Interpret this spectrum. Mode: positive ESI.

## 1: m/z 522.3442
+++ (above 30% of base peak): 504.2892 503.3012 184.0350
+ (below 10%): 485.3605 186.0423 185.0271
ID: Best ion formula, uncertain: C26H51NO7P+. The selected precursor is its M+2 isotope peak. RT = 6.8 min

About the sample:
Sample origin: Homo sapiens
Material: plasma
Method: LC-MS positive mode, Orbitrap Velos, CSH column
Extract: modified Folch chloroform/methanol
Project: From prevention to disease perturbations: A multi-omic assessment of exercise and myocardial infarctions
